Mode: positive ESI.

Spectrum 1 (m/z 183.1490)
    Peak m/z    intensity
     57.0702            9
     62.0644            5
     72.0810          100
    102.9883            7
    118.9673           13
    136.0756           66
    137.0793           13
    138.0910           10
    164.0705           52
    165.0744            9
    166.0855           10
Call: Ion formula C10H19N2O+; adduct and structure open. Much of the strong signal is not assigned to this ion. Eluted at 200 s.

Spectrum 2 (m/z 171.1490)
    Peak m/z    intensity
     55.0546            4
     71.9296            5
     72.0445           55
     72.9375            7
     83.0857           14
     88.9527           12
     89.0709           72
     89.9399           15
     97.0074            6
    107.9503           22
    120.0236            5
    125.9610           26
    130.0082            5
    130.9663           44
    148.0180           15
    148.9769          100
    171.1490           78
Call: Best ion formula, uncertain: C9H19N2O+. Eluted at 198 s.

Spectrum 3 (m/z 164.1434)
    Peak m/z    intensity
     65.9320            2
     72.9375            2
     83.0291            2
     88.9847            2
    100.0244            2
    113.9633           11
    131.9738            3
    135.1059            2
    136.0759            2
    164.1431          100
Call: Best ion formula, uncertain: C11H18N+. A better scan would help confirm this. Eluted at 195 s.

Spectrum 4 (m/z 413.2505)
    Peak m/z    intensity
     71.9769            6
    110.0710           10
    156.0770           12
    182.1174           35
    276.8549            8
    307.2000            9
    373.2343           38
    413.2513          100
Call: By mass alone: 156.0770 C6H10N3O2+, 110.0710 C5H8N3+. Eluted at 197 s.

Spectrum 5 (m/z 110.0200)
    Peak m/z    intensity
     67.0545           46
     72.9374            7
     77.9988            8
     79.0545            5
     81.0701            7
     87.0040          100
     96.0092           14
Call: Likely magnesium adduct ion: MgC2H4N3O+. A better scan would help confirm this. Eluted at 191 s.

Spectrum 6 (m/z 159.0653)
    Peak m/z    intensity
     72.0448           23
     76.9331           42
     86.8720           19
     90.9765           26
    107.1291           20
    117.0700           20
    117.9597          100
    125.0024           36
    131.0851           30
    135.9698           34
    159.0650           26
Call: Best ion formula, uncertain: C7H11O4+. A better scan would help confirm this. Eluted at 188 s.

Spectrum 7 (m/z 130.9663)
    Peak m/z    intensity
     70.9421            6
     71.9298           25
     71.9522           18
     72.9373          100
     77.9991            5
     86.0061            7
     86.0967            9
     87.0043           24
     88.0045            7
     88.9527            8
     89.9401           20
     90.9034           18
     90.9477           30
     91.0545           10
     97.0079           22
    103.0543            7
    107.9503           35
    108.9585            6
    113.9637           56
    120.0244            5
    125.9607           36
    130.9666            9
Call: Reads as inorganic or metal-containing ion. Eluted at 196 s.

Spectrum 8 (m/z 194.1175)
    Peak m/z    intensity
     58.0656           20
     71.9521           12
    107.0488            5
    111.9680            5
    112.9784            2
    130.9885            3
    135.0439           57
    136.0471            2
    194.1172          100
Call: Ion C11H16NO2+, likely [M]+ of C11H16NO2; structure open. Eluted at 197 s.
Candidates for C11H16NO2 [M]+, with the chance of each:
  (4-carboxyphenyl)methyl-trimethylazanium, C[N+](C)(C)Cc1ccc(C(=O)O)cc1, p=0.48
  (3-carboxyphenyl)methyl-trimethylazanium, C[N+](C)(C)Cc1cccc(C(=O)O)c1, p=0.03
  something else, p=0.49
Annotated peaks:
  194.1172 = C11H16NO2+ precursor
  135.0439 = C8H7O2+ (loss of C3H9N)
  107.0488 = C7H7O+ (loss of C4H9NO)
  58.0656 = C3H8N+ (loss of C8H8O2)

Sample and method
Organism: Rattus
Mass spectrometer: Q Exactive
Preparation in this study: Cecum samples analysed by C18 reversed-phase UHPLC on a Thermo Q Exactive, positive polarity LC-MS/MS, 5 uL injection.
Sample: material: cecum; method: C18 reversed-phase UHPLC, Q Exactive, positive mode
Study: SEED - Rat Cecum
Keywords: SEED, CMI, rat, cecum
Repository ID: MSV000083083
